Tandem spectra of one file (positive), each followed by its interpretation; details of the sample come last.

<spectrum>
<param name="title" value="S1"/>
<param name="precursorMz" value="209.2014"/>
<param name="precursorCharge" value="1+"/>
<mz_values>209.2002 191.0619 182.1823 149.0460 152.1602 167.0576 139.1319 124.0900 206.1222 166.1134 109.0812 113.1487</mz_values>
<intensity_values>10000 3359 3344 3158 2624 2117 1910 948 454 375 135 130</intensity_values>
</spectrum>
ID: The ion is C13H25N2+. This scan alone may not settle the call. Elutes at 1643 s.

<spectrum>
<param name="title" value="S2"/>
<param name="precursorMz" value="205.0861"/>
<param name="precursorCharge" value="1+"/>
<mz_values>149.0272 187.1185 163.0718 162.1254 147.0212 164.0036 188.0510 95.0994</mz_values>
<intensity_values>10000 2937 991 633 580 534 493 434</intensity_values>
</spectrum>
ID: Best ion formula, uncertain: C12H13O3+. This scan alone may not settle the call. Much of the strong signal is not assigned to this ion. Elutes at 1644 s.

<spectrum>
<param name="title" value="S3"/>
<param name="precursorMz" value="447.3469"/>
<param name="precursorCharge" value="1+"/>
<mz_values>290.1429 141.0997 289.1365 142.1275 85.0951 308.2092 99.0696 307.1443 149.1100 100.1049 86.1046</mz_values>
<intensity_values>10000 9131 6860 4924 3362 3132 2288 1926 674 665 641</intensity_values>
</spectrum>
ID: Best ion formula, uncertain: C28H47O4+. This scan alone may not settle the call. Much of the strong signal is not assigned to this ion. Elutes at 1646 s.

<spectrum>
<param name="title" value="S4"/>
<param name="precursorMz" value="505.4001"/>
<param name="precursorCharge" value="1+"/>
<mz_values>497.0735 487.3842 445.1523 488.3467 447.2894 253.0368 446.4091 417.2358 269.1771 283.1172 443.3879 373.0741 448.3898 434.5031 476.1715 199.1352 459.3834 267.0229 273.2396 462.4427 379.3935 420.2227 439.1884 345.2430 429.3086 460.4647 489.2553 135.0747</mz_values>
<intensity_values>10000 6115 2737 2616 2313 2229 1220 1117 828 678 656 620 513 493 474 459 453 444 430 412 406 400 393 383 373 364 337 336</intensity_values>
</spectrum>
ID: Best ion formula, uncertain: C30H53N2O4+. This scan alone may not settle the call. Elutes at 1650 s.

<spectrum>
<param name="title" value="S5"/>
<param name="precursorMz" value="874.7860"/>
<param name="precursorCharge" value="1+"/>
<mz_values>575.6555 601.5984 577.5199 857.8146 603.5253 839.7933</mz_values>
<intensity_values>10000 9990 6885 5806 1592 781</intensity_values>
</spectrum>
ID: Best ion formula, uncertain: C55H104NO6+. Elutes at 1653 s.

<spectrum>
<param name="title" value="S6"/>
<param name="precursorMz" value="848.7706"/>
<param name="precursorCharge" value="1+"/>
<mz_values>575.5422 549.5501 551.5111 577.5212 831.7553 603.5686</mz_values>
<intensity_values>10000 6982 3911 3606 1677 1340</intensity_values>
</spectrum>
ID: The ion is C53H102NO6+. Class: Glycerolipids. This scan alone may not settle the call. Confidence 0.98. Elutes at 1653 s.
Peak formulas, by exact mass: m/z 575.5422 C38H71O3+; m/z 577.5212 C37H69O4+

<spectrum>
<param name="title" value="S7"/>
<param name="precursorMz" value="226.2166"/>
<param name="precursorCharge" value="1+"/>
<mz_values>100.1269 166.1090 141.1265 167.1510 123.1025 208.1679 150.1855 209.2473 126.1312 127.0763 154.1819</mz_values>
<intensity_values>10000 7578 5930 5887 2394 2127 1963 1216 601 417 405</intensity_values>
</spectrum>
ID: Best ion formula, uncertain: C14H28NO+. This scan alone may not settle the call. Elutes at 1660 s.

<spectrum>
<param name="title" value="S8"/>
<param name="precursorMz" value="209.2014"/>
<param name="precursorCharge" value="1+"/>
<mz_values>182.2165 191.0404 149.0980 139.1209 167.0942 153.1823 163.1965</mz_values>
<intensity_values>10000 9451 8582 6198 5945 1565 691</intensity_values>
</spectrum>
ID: The ion is C13H25N2+. This scan alone may not settle the call. Elutes at 1664 s.

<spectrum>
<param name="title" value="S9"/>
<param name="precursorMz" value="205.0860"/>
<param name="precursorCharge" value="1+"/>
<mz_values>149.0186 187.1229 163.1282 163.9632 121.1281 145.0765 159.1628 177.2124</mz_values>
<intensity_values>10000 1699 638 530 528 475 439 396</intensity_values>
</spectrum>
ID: Best ion formula, uncertain: C12H13O3+. Much of the strong signal is not assigned to this ion. Elutes at 1673 s.

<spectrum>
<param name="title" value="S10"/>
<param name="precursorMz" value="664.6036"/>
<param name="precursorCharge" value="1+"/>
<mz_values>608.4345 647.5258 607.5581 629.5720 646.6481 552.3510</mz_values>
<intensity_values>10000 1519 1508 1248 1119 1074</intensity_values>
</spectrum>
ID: Best ion formula, uncertain: C45H78NO2+. Much of the strong signal is not assigned to this ion. Elutes at 1674 s.

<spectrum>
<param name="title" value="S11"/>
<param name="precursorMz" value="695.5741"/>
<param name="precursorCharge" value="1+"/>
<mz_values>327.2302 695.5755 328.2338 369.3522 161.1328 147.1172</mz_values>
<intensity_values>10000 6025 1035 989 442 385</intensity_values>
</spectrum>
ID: Probably CE 20:4, C47H76O2, as [M+Na]+. Confidence 0.80. Elutes at 1679 s.
Peak formulas, by exact mass: m/z 161.1328 C12H17+; m/z 327.2302 C20H32NaO2+; m/z 369.3522 C27H45+; m/z 695.5755 precursor

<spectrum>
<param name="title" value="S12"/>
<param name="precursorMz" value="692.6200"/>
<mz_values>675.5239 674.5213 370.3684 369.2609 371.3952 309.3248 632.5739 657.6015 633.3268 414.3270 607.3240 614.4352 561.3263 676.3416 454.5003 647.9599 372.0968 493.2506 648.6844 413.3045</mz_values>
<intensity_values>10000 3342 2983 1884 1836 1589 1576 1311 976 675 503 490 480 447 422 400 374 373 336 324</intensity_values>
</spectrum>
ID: Best ion formula, uncertain: C43H82NO5+. This scan alone may not settle the call. Elutes at 1683 s.

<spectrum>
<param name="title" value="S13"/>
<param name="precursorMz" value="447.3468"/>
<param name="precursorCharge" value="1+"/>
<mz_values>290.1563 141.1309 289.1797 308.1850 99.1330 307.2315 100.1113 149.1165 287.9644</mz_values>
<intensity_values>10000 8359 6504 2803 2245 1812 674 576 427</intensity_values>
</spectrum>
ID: Best ion formula, uncertain: C28H47O4+. Much of the strong signal is not assigned to this ion. Elutes at 1685 s.

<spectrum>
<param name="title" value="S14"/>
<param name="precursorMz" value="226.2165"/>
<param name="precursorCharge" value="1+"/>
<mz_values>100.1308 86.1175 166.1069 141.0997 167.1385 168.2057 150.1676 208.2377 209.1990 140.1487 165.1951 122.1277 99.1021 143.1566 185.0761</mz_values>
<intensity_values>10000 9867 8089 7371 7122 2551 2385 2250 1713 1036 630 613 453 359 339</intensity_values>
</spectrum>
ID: Best ion formula, uncertain: C14H28NO+. This scan alone may not settle the call. Much of the strong signal is not assigned to this ion. Elutes at 1686 s.

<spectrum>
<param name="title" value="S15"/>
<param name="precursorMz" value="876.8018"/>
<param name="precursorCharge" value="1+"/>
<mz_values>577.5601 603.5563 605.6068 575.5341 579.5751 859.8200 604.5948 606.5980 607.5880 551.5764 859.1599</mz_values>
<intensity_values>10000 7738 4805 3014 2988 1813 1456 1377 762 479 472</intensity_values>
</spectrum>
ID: Best ion formula, uncertain: C55H106NO6+. This scan alone may not settle the call. Elutes at 1690 s.

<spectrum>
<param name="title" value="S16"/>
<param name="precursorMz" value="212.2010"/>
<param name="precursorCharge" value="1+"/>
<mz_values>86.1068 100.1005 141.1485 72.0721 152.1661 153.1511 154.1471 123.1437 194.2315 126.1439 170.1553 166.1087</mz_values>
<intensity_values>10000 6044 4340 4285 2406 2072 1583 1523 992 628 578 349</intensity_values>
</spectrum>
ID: Best ion formula, uncertain: C13H26NO+. This scan alone may not settle the call. Much of the strong signal is not assigned to this ion. Elutes at 1694 s.

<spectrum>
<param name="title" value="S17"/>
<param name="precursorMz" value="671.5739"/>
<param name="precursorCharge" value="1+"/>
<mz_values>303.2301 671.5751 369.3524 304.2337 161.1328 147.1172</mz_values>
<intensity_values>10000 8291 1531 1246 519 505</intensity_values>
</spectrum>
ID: A weak lead: CE 18:2, C45H76O2, [M+Na]+. Confidence 0.57. Elutes at 1696 s.
Peak formulas, by exact mass: m/z 147.1172 C11H15+; m/z 161.1328 C12H17+; m/z 303.2301 C18H32NaO2+; m/z 369.3524 C27H45+; m/z 671.5751 precursor

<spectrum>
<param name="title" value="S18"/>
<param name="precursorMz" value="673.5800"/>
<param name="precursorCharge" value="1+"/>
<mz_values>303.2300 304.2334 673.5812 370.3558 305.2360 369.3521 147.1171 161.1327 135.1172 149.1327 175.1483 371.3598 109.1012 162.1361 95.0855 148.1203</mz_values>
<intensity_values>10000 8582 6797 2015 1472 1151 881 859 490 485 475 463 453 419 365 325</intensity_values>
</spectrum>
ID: Best ion formula, uncertain: C45H76NaO2+. The selected precursor is its M+2 isotope peak. Elutes at 1699 s.

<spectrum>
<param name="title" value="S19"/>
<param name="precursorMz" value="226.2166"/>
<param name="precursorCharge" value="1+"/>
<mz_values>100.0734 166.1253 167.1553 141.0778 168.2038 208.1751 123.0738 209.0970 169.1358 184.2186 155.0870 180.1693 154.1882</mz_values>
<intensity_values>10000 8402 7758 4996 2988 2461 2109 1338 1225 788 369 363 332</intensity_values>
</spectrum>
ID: Best ion formula, uncertain: C14H28NO+. This scan alone may not settle the call. Elutes at 1709 s.

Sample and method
Instrument: LTQ Velos ETD
Run type: pooled QC
Method: LC-MS/MS lipidomics, positive mode
Dataset: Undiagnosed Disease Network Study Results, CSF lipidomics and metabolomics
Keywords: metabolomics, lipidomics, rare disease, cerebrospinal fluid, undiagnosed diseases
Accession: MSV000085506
